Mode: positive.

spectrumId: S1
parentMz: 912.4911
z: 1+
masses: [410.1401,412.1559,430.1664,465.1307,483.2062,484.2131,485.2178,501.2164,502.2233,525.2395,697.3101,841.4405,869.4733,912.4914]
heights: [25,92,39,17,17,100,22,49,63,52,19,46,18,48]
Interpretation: No confident match or formula. RT 10.6 min.

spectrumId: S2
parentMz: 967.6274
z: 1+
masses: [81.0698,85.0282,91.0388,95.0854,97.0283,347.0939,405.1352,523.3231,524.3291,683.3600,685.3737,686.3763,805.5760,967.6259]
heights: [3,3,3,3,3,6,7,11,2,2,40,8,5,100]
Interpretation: Losses from the precursor: C6H10O5 to 805.5760. Fragments with one fitting formula: 97.0283 C5H5O2+, 95.0854 C7H11+, 91.0388 C3H7O3+, 85.0282 C4H5O2+, 81.0698 C6H9+. RT 10.6 min.

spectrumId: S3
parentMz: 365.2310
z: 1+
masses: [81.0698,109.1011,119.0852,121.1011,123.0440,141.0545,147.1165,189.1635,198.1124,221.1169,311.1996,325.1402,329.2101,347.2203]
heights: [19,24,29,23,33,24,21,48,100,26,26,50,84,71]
annotation: ["C6H9+","C8H13+","C9H11+","C9H13+","C7H7O2+","C7H9O3+","C11H15+","C14H21+ (loss of C7H12O5)",null,"C13H17O3+ (loss of C8H16O2)","C21H27O2+ (loss of 3 H2O)",null,"C21H29O3+ (loss of 2 H2O)","C21H31O4+ (loss of H2O)"]
Interpretation: Likely formula C21H32O5 ([M+H]+, ion C21H33O5+). (p = 0.94). RT 10.7 min.

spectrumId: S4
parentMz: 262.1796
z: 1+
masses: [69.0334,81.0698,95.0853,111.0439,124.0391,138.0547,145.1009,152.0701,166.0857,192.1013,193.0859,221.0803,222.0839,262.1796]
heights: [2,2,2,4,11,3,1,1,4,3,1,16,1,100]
annotation: ["C4H5O+ (loss of C12H19NO)","C6H9+ (loss of C10H15NO2)","C7H11+ (loss of C9H13NO2)","C6H7O2+ (loss of C10H17N)","C6H6NO2+ (loss of C10H18)","C7H8NO2+ (loss of C9H16)","C11H13+ (loss of C5H11NO2)","C8H10NO2+ (loss of C8H14)","C9H12NO2+ (loss of C7H12)","C11H14NO2+ (loss of C5H10)",null,null,null,"C16H24NO2+ (precursor)"]
Interpretation: Likely formula C16H23NO2 ([M+H]+, ion C16H24NO2+). (p = 0.97). RT 10.5 min.
Ranked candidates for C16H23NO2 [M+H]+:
C=CC1(C)CC(C)CC(C)C1c1c(O)cc[nH]c1=O 16%
deoxy-PF1140, CC1CC(C)C2c3c(ccnc3O)OC(C)C2(C)C1 16%
Hypocrellutin C, CC1CC(C)C2c3c(O)ccnc3OC(C)(C1)C2C 4%
CCC1CC(CC)C2C3CC(c4c(O)[nH]c(O)c43)C12 4%
none of these 60%

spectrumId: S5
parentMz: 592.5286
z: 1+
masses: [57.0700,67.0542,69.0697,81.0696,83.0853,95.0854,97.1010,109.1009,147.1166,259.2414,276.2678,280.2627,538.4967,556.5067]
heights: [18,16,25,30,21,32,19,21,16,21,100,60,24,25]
annotation: ["C4H9+","C5H7+","C5H9+","C6H9+","C6H11+","C7H11+","C7H13+","C8H13+","C11H15+","C19H31+","C19H34N+","C18H34NO+","C37H64NO+ (loss of 3 H2O)","C37H66NO2+ (loss of 2 H2O)"]
Interpretation: Best ion formula, uncertain: C37H70NO4+. (p = 0.81). RT 10.7 min.

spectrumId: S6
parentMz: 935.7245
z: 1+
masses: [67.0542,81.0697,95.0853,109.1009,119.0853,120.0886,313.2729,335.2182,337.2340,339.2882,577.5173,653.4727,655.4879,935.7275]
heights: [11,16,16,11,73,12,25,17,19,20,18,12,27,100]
annotation: ["C5H7+","C6H9+","C7H11+","C8H13+","C9H11+",null,"C19H37O3+","C18H32NaO4+","C18H34NaO4+","C21H39O3+",null,"C39H66NaO6+","C39H68NaO6+","C57H100NaO8+ (precursor)"]
Interpretation: Likely formula C57H100O8 ([M+Na]+, ion C57H100NaO8+). A better scan would help confirm this. (p = 0.87). RT 10.6 min.

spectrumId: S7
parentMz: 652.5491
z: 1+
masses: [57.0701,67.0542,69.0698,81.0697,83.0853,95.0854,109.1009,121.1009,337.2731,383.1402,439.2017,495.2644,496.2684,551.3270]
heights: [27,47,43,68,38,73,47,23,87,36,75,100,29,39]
annotation: ["C4H9+","C5H7+","C5H9+","C6H9+","C6H11+","C7H11+","C8H13+","C9H13+","C21H37O3+",null,null,null,null,null]
Interpretation: Ion formula C39H74NO6+; adduct and structure open. (p = 0.96). RT 10.6 min.

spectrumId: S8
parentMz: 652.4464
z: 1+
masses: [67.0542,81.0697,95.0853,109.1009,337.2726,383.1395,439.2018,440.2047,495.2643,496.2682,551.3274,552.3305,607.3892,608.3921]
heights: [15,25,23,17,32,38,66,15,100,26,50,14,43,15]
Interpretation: Losses from the precursor: C2H7N to 607.3892. Fragments with one fitting formula: 109.1009 C8H13+, 95.0853 C7H11+, 81.0697 C6H9+, 67.0542 C5H7+. RT 10.5 min.

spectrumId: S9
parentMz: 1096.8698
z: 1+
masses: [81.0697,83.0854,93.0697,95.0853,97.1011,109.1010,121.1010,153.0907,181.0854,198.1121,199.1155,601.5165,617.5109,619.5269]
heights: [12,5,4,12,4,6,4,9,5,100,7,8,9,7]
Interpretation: Fragments with one fitting formula: 109.1010 C8H13+, 95.0853 C7H11+, 81.0697 C6H9+. RT 10.6 min.

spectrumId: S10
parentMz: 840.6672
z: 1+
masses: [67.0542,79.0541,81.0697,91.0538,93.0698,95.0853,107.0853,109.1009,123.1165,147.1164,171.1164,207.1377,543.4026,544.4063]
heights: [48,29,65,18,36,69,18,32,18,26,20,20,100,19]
annotation: ["C5H7+","C6H7+","C6H9+","C7H7+","C7H9+","C7H11+","C8H11+","C8H13+","C9H15+","C11H15+","C13H15+","C13H19O2+","C34H55O5+",null]
Interpretation: Best ion formula, uncertain: C52H90NO7+. This ion alone may not settle the call. (p = 0.67). RT 10.8 min.

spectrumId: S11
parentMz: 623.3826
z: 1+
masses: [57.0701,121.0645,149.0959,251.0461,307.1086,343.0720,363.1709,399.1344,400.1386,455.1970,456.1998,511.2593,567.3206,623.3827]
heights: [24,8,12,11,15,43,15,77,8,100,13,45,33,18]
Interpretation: Losses from the precursor: C4H8 to 567.3206. Fragments with one fitting formula: 149.0959 C10H13O+, 121.0645 C8H9O+, 57.0701 C4H9+. RT 10.8 min.

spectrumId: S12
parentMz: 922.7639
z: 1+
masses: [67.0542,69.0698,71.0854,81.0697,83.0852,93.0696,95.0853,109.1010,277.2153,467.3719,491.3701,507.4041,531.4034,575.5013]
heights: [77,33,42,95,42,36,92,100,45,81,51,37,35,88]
annotation: ["C5H7+","C5H9+","C5H11+","C6H9+","C6H11+","C7H9+","C7H11+","C8H13+","C18H29O2+","C28H51O5+",null,"C31H55O5+",null,"C37H67O4+"]
Interpretation: Best ion formula, uncertain: C55H104NO9+. RT 10.5 min.

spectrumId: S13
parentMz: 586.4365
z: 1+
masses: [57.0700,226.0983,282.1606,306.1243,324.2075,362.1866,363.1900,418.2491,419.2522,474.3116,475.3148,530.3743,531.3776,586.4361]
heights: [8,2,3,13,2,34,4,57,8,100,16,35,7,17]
annotation: ["C4H9+",null,null,"C16H21NO3P+",null,"C20H29NO3P+",null,"C24H37NO3P+ (loss of C12H24)",null,"C28H45NO3P+ (loss of C8H16)",null,"C32H53NO3P+ (loss of C4H8)",null,"C36H61NO3P+ (precursor)"]
Interpretation: Likely formula C36H60NO3P ([M+H]+, ion C36H61NO3P+). (p = 0.83). RT 10.7 min.
Ranked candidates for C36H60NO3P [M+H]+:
CCCCN(CCCC)P(=O)(Oc1ccc(C(C)(C)C)cc1C(C)(C)C)Oc1ccc(C(C)(C)C)cc1C(C)(C)C (in silico) 11%
CC(C)(C)c1cc(C(C)(C)C)c(OP(N)(=O)Oc2c(C(C)(C)C)cc(C(C)(C)C)cc2C(C)(C)C)c(C(C)(C)C)c1 (in silico) 3%
none of these 86%

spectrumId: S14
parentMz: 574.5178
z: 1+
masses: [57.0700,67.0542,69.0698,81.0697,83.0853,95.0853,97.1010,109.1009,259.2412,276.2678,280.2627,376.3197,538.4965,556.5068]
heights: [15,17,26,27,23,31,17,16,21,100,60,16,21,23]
annotation: ["C4H9+","C5H7+","C5H9+","C6H9+","C6H11+","C7H11+","C7H13+","C8H13+","C19H31+","C19H34N+","C18H34NO+","C24H42NO2+ (loss of C13H26O)","C37H64NO+ (loss of 2 H2O)","C37H66NO2+ (loss of H2O)"]
Interpretation: Likely the lipid Cer 37:4;O2 (C37H67NO3, [M+H]+). (p = 0.79). RT 10.7 min.

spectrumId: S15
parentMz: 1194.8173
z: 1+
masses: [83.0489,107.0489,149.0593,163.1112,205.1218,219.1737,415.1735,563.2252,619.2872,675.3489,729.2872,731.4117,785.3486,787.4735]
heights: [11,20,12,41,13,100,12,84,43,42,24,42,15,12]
annotation: ["C5H7O+","C7H7O+ hydroxybenzyl","C9H9O2+","C11H15O+","C13H17O2+","C15H23O+ from *Cc1cc(C(C)(C)C)c(O)c(C(C)(C)C)c1","C23H27O7+",null,null,"C40H51O9+","C41H45O12+","C44H59O9+",null,"C48H67O9+"]
Interpretation: Likely Antioxidant 1010, CC(C)(C)c1cc(CCC(=O)OCC(COC(=O)CCc2cc(C(C)(C)C)c(O)c(C(C)(C)C)c2)(COC(=O)CCc2cc(C(C)(C)C)c(O)c(C(C)(C)C)c2)COC(=O)CCc2cc(C(C)(C)C)c(O)c(C(C)(C)C)c2)cc(C(C)(C)C)c1O (C73H108O12, [M+NH4]+). (p = 0.84). RT 10.7 min.
Ranked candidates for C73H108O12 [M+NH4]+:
Antioxidant 1010, CC(C)(C)c1cc(CCC(=O)OCC(COC(=O)CCc2cc(C(C)(C)C)c(O)c(C(C)(C)C)c2)(COC(=O)CCc2cc(C(C)(C)C)c(O)c(C(C)(C)C)c2)COC(=O)CCc2cc(C(C)(C)C)c(O)c(C(C)(C)C)c2)cc(C(C)(C)C)c1O 84%
none of these 16%

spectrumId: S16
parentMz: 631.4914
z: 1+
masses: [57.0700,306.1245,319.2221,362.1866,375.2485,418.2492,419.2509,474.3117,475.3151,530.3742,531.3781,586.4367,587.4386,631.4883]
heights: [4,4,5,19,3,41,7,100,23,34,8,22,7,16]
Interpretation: Best ion formula, uncertain: C37H68NaO6+. A better scan would help confirm this. Much of the strong signal is not assigned to this ion. RT 10.6 min.

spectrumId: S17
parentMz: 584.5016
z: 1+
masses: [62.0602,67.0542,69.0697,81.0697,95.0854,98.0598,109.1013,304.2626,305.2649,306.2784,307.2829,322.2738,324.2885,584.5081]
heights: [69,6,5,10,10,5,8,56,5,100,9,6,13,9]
annotation: ["C2H8NO+","C5H7+","C5H9+","C6H9+","C7H11+","C5H8NO+","C8H13+","C20H34NO+",null,"C20H36NO+",null,"C20H36NO2+","C20H38NO2+","C38H66NO3+ (precursor)"]
Interpretation: Likely formula C38H65NO3 ([M+H]+, ion C38H66NO3+). (p = 0.71). RT 10.5 min.
Ranked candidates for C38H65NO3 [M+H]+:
CCC=CCC=CCC=CCCCCCCCC(=O)OCCNC(=O)CCCCCCCC=CCC=CCCCCC (in silico) 10%
CCC=CCC=CCC=CCCCCCCCC(=O)N(CCO)C(=O)CCCCCCCC=CCC=CCCCCC (in silico) 5%
none of these 85%

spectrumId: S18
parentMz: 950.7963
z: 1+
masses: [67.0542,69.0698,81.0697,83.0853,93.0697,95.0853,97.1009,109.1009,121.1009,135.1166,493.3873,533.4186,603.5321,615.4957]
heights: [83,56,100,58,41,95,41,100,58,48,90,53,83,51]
annotation: ["C5H7+","C5H9+","C6H9+","C6H11+","C7H9+","C7H11+","C7H13+","C8H13+","C9H13+","C10H15+","C30H53O5+","C33H57O5+","C39H71O4+",null]
Interpretation: Best ion formula, uncertain: C57H108NO9+. RT 10.7 min.

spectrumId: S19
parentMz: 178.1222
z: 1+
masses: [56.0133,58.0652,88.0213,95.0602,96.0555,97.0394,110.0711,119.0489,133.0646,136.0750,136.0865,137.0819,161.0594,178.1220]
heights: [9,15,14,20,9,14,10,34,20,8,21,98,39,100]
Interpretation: Best ion formula, uncertain: C11H16NO+. RT 10.6 min.

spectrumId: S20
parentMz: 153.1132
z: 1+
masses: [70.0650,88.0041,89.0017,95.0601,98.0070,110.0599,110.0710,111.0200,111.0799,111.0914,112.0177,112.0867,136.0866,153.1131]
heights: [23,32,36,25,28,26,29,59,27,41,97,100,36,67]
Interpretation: Ion formula C7H13N4+; adduct and structure open. RT 10.5 min.

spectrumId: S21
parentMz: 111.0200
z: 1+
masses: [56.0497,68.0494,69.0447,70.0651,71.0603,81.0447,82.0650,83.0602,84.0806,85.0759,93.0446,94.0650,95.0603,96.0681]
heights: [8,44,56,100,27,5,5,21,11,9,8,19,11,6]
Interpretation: Not annotated. RT 10.6 min.

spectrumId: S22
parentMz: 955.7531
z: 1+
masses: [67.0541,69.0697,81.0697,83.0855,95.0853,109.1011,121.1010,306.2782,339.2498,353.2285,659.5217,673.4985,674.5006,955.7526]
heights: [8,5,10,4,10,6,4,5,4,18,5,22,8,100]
annotation: ["C5H7+","C5H9+","C6H9+","C6H11+","C7H11+","C8H13+","C9H13+",null,"C18H36NaO4+","C18H34NaO5+",null,"C39H70NaO7+",null,"C57H104NaO9+ (precursor)"]
Interpretation: Best ion formula, uncertain: C57H104NaO9+. RT 10.7 min.

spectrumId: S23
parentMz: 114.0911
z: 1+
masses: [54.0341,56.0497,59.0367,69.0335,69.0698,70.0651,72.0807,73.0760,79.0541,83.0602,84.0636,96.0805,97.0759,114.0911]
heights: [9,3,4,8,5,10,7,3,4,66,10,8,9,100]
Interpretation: Ion formula C6H12NO+; adduct and structure open. RT 10.5 min.

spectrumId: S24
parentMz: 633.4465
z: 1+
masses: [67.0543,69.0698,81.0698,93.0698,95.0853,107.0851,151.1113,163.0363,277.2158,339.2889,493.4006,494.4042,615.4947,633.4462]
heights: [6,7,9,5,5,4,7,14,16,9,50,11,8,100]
annotation: ["C5H7+","C5H9+","C6H9+","C7H9+","C7H11+","C8H11+","C10H15O+","C7H8NaO3+","C18H29O2+","C21H39O3+","C32H54NaO2+ (loss of C7H8O3)",null,null,"C39H62NaO5+ (precursor)"]
Interpretation: Best ion formula, uncertain: C39H62NaO5+. A better scan would help confirm this. (p = 0.69). RT 10.4 min.

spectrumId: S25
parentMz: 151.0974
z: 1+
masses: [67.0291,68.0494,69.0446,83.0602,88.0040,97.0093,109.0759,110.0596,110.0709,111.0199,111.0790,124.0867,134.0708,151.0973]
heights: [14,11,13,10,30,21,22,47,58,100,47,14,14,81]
annotation: ["C3H3N2+ (loss of C4H8N2)","C4H6N+ (loss of C3H5N3)","C3H5N2+ (loss of C4H6N2)","C4H7N2+ (loss of C3H4N2)",null,null,"C6H9N2+ (loss of CH2N2)",null,"C5H8N3+ (loss of C2H3N)",null,null,"C6H10N3+ (loss of HCN)","C7H8N3+ (loss of NH3)","C7H11N4+ (precursor)"]
Interpretation: Best ion formula, uncertain: C7H11N4+. (p = 0.58). RT 10.6 min.

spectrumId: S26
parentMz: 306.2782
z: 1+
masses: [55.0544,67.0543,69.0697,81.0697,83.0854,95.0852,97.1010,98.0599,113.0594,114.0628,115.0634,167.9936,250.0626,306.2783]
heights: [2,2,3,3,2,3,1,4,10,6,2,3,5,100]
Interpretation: Best ion formula, uncertain: C20H36NO+. May be an in-source fragment. RT 10.7 min.

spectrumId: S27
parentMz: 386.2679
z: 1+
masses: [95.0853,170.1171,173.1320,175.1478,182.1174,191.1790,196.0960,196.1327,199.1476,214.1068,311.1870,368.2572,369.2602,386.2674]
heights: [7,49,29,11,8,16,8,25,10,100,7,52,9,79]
annotation: ["C7H11+","C9H16NO2+","C13H17+","C13H19+","C10H16NO2+","C14H23+ (loss of C10H13NO3)","C10H14NO3+ (loss of C14H22)","C11H18NO2+ (loss of C13H18O)","C15H19+ (loss of C9H17NO3)",null,null,"C24H34NO2+ (loss of H2O)",null,"C24H36NO3+ (precursor)"]
Interpretation: Likely formula C24H35NO3 ([M+H]+, ion C24H36NO3+). (p = 0.92). RT 10.8 min.

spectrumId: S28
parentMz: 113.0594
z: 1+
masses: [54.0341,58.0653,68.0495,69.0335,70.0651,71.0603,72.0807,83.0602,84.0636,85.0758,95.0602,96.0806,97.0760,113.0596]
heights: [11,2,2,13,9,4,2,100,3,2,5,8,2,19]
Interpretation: Ion formula C6H9O2+; adduct and structure open. May be an in-source fragment. Much of the strong signal is not assigned to this ion. RT 10.4 min.

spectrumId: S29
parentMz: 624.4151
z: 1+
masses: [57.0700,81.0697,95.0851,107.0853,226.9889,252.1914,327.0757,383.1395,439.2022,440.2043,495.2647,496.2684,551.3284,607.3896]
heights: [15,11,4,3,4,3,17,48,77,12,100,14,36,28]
annotation: ["C4H9+","C6H9+",null,null,null,null,null,"C22H24O4P+","C26H32O4P+ (loss of C12H27N)",null,"C30H40O4P+ (loss of C8H19N)",null,"C34H48O4P+ (loss of C4H11N)","C38H56O4P+ (loss of NH3)"]
Interpretation: Best ion formula, uncertain: C38H59NO4P+. (p = 0.64). RT 10.5 min.
Ranked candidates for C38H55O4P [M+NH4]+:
CC(C)(C)c1ccc(OP(=O)(Oc2ccc(C(C)(C)C)cc2C(C)(C)C)Oc2ccc(C(C)(C)C)cc2C(C)(C)C)cc1 (in silico) 17%
none of these 83%

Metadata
Organism or sample type: Alternaria
Mass spectrometer: Q Exactive
Study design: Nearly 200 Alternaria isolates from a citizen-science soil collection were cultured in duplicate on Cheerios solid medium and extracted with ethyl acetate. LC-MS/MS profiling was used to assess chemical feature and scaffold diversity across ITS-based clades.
Extract: ethyl acetate
Time: 3 weeks
Material: fungal culture extract
Method: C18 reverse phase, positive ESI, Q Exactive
Data set: Chemical and Genetic Fungal Diversity
